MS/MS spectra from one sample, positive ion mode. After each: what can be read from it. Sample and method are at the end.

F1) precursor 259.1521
125.095 100 C8H13O+ (C5H10O4 lost)
135.079 17 C9H11O+ (C4H12O4 lost)
143.105 3
153.090 17 C9H13O2+ (C4H10O3 lost)
157.121 7 C9H17O2+ (C4H6O3 lost)
166.944 29
171.100 18 C9H15O3+ (C4H8O2 lost)
184.955 17
185.116 5 C10H17O3+ (C3H6O2 lost)
189.110 44 C9H17O4+ (C4H6O lost)
189.960 5
194.939 51
202.965 3
203.126 47 C10H19O4+ (C3H4O lost)
207.874 6
207.971 4
212.949 26
217.955 50
225.884 6
230.890 3
235.965 8
259.151 62 C13H23O5+ (precursor)
Result: Tentative composition C13H23O5+. (p = 0.56). Retention time: 333 s.

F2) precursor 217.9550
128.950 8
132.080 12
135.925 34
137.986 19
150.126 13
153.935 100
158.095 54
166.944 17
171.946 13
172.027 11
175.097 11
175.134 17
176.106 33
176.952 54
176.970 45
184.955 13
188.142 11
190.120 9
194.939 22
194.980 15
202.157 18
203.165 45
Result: Likely inorganic or metal-containing ion. (p = 0.80). Retention time: 333 s.

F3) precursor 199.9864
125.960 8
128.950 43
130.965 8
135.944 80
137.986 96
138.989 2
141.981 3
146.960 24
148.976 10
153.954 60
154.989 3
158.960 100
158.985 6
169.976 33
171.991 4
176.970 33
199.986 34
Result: Likely inorganic or metal-containing ion. (p = 0.80). Retention time: 334 s.

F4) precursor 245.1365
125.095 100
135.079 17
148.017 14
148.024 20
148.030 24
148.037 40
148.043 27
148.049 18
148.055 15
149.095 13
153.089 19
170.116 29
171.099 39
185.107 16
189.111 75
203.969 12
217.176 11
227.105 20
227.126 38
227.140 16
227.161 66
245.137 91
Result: Tentative composition C12H21O5+. Retention time: 335 s.

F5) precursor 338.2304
206.116 4
212.116 2
288.193 22 C18H26NO2+ (CH6O2 lost)
306.204 100 C18H28NO3+ (CH4O lost)
320.220 2
338.229 10 C19H32NO4+ (precursor)
Result: Tentatively CCCCCC(O)C=Cc1ocnc1CCCCCCC(=O)OC (C19H31NO4, [M+H]+). (p = 0.51). Retention time: 337 s.
Candidates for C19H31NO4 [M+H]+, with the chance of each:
- CCCCCC(O)C=Cc1ocnc1CCCCCCC(=O)OC, p=51%
- not listed, p=49%

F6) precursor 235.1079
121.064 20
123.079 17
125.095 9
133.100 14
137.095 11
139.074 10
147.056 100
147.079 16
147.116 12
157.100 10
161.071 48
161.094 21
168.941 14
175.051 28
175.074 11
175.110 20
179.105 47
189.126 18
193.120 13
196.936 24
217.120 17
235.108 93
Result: By mass alone: 157.100 C12H13+, 147.116 C11H15+, 147.079 C10H11O+, 139.074 C8H11O2+, 137.095 C9H13O+, 133.100 C10H13+, 125.095 C8H13O+, 123.079 C8H11O+, 121.064 C8H9O+. Tentative formulas, best first: C12H20KO2+, score 0.11. Retention time: 337 s.

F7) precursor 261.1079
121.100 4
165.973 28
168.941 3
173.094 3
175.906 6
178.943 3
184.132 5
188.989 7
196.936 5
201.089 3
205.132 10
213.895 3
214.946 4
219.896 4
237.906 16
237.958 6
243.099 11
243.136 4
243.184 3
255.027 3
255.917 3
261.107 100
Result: Composition C13H18NaO4+; not identified further. This ion alone may not settle the call. Retention time: 338 s.

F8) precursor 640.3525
136.061 60 C5H6N5+
251.198 3
325.234 5 C19H33O4+
386.252 6 C21H32N5O2+
460.290 3
478.298 100 C24H40N5O5+ (C6H10O5 lost)
640.350 95 C30H50N5O10+ (precursor)
Result: Tentative composition C30H50N5O10+. (p = 0.51). Retention time: 338 s.

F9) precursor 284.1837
121.100 41 C9H13+ (C6H13NO4 lost)
125.059 26 C7H9O2+ (C8H17NO2 lost)
130.049 27 C5H8NO3+ (C10H18O lost)
133.100 29 C10H13+ (C5H13NO4 lost)
140.142 37 C9H18N+ (C6H8O4 lost)
148.013 26
148.019 37
148.026 55
148.031 83
148.038 100 C8H6NO2+ (C7H20O2 lost)
148.045 73
148.051 48 C9H8O2+•
148.069 34
151.074 33 C9H11O2+ (C6H15NO2 lost)
183.100 38 C10H15O3+ (C5H11NO lost)
203.105 36 C13H15O2+ (C2H11NO2 lost)
221.115 30 C13H17O3+ (C2H9NO lost)
232.898 27
239.125 30 C13H19O4+ (C2H7N lost)
248.198 27
249.146 29 C15H21O3+ (H2O + NH3 lost)
284.180 39 C15H26NO4+ (precursor)
Result: Tentative composition C15H26NO4+. (p = 0.54). Retention time: 340 s.

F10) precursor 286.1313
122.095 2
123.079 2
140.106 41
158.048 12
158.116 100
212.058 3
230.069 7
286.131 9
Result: By mass alone: 158.116 C8H16NO2+, 140.106 C8H14NO+. Retention time: 344 s.

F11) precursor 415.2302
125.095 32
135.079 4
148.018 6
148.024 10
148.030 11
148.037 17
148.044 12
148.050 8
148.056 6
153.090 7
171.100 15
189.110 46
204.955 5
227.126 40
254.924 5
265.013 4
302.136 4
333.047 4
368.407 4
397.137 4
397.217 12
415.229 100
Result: Tentative formulas, best first: C21H35O8+, score 0.78. If right, neutral C21H34O8, [M+H]+. Under C21H35O8+: fragments: 227.126 C12H19O4+, 189.110 C9H17O4+, 171.100 C9H15O3+, 153.090 C9H13O2+, 135.079 C9H11O+, 125.095 C8H13O+. Retention time: 346 s.

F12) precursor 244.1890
121.100 40 C9H13+ (C4H13NO3 lost)
123.116 3
127.111 73 C8H15O+ (C5H11NO2 lost)
131.084 7 C10H11+ (C3H15NO3 lost)
133.100 69 C10H13+ (C3H13NO3 lost)
135.079 12
139.111 5 C9H15O+ (C4H11NO2 lost)
145.100 3
147.115 16 C11H15+ (C2H11NO3 lost)
148.026 4
148.032 6
148.040 5
148.046 4
149.131 100 C11H17+ (C2H9NO3 lost)
151.110 21 C10H15O+ (C3H11NO2 lost)
156.956 3
163.147 3
167.141 6 C11H19O+ (C2H7NO2 lost)
173.131 45 C13H17+ (H9NO3 lost)
191.141 97 C13H19O+ (2 H2O + NH3 lost)
209.152 99 C13H21O2+ (H2O + NH3 lost)
227.162 4 C13H23O3+ (NH3 lost)
Result: Ion C13H26NO3+, likely [M+NH4]+ of C13H22O3; structure open. (p = 0.90). Retention time: 347 s.

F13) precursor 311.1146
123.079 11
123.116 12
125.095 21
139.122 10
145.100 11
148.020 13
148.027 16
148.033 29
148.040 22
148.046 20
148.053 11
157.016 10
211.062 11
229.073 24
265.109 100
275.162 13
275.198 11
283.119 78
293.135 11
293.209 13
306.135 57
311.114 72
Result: Mass differences fit CO to 283.119, CH2O2 to 265.109. By mass alone: 145.100 C11H13+, 139.122 C8H15N2+, 125.095 C8H13O+, 123.116 C9H15+, 123.079 C8H11O+. Retention time: 348 s.

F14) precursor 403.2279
129.017 1
185.079 1
331.206 53 C15H32NaO6+ (C3H4O2 lost)
367.206 2
403.227 100 C18H36NaO8+ (precursor)
Result: Tentative composition C18H36NaO8+. (p = 0.78). Retention time: 350 s.
Candidates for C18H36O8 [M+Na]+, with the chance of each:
- CCC(C)COCCOCCOCCOCCOCCOCCC(=O)O, p=30%
- CCCCCOCCOCCOCCOCCOCCOCCC(=O)O, p=24%
- not listed, p=46%

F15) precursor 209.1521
120.980 15
121.100 51 C9H13+ (C4H8O2 lost)
123.116 11 C9H15+ (C4H6O2 lost)
125.985 56
126.090 17
126.989 16
127.111 21 C8H15O+ (C5H6O lost)
133.100 23 C10H13+ (C3H8O2 lost)
135.079 26 C9H11O+ (C4H10O lost)
143.995 47
144.999 18
147.115 15 C11H15+ (C2H6O2 lost)
149.095 12 C10H13O+ (C3H8O lost)
149.131 100 C11H17+ (C2H4O2 lost)
151.110 29 C10H15O+ (C3H6O lost)
163.110 10 C11H15O+ (C2H6O lost)
167.011 30
167.142 10 C11H19O+ (C2H2O lost)
168.015 14
173.131 36 C13H17+ (2 H2O lost)
191.141 70 C13H19O+ (H2O lost)
209.152 34 C13H21O2+ (precursor)
Result: Ion C13H21O2+, likely [M+H]+ of C13H20O2; structure open. (p = 0.74). Retention time: 352 s.
Candidates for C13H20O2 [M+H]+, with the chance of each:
- CC(=O)C=CC12OC1(C)CCCC2(C)C, p=31%
- 2,2,6,7-Tetramethyl-10-oxatricyclo[4.3.0.1(1,7)]decan-5-one, CC1(C)CCC(=O)C2(C)C3(C)CCC12O3, p=4%
- CC1=CC(=O)CC(C)(C)C1=CCC(C)O, p=4%
- not listed, p=61%

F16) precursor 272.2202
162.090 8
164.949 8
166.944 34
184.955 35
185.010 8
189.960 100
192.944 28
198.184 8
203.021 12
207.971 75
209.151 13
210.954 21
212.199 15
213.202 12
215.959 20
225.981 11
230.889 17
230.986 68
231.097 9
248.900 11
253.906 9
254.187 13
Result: Composition C15H30NO3+; not identified further. A better scan would help confirm this. Much of the strong signal is not assigned to this ion. Retention time: 353 s.

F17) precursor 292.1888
120.080 10 C8H10N+ (C9H16O3 lost)
127.074 8 C7H11O2+ (C10H15NO lost)
176.142 5 C12H18N+ (C5H8O3 lost)
192.173 12 C13H22N+ (C4H4O3 lost)
205.921 3
218.081 4
218.188 4 C15H24N+ (C2H2O3 lost)
228.173 10 C16H22N+ (CH2O2 + H2O lost)
232.204 6
238.069 4
246.183 100 C16H24NO+ (CH2O2 lost)
246.219 7
250.988 5
251.124 17
260.162 5 C16H22NO2+ (CH4O lost)
260.198 5
274.141 7
274.176 5
274.214 37
277.893 4
287.339 4
292.188 58 C17H26NO3+ (precursor)
Result: Ion C17H26NO3+, likely [M+H]+ of C17H25NO3; structure open. (p = 0.73). Retention time: 356 s.

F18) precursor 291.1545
133.100 2 C10H13+ (C5H11NaO4 lost)
135.079 4 C9H11O+ (C6H13NaO3 lost)
137.044 2
145.100 2 C11H13+ (C4H11NaO4 lost)
147.079 2 C10H11O+ (C5H13NaO3 lost)
147.115 2 C11H15+ (C4H9NaO4 lost)
149.095 3 C10H13O+ (C5H11NaO3 lost)
159.115 2 C12H15+ (C3H9NaO4 lost)
161.058 7
161.094 2 C11H13O+ (C4H11NaO3 lost)
171.115 2 C13H15+ (C2H9NaO4 lost)
175.110 2 C12H15O+ (C3H9NaO3 lost)
179.069 2 C10H11O3+ (C5H13NaO lost)
181.084 5 C10H13O3+ (C5H11NaO lost)
203.105 2 C13H15O2+ (C2H9NaO2 lost)
227.057 2
249.183 2
255.136 2
255.172 2
259.186 4
273.182 6
291.154 100 C15H24NaO4+ (precursor)
Result: Composition C15H24NaO4+; not identified further. This ion alone may not settle the call. (p = 0.96). Retention time: 360 s.

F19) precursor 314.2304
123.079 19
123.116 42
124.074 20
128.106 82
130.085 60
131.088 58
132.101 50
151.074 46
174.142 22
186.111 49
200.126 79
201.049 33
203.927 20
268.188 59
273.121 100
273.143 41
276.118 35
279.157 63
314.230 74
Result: Mass differences fit C2H6O to 268.188. By mass alone: 132.101 C6H14NO2+, 130.085 C6H12NO2+, 128.106 C7H14NO+, 124.074 C7H10NO+, 123.116 C9H15+, 123.079 C8H11O+. Retention time: 361 s.

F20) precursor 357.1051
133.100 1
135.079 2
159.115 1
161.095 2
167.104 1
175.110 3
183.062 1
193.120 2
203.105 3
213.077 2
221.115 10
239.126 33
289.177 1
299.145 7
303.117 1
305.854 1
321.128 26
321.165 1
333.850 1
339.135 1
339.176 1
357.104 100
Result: Mass differences fit HCl to 321.128. By mass alone: 135.079 C9H11O+. Retention time: 362 s.

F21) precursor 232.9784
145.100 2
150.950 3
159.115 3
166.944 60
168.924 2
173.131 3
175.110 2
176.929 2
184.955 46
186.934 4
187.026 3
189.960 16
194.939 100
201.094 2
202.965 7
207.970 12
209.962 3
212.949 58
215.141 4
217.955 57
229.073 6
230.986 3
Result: Likely inorganic or metal-containing ion. (p = 0.80). Retention time: 363 s.

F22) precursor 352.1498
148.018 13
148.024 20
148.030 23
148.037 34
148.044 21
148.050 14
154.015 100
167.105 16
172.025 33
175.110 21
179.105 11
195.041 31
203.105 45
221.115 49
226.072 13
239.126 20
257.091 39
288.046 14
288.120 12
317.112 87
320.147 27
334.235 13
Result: Mass differences fit H2O + NH3 to 317.112. Retention time: 363 s.

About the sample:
Instrument: Orbitrap Fusion
Preparation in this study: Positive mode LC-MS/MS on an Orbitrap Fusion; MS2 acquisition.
This injection: method: positive mode, MS2, Orbitrap Fusion
Title: DOM Interlab-LCMS 2021 - lab20
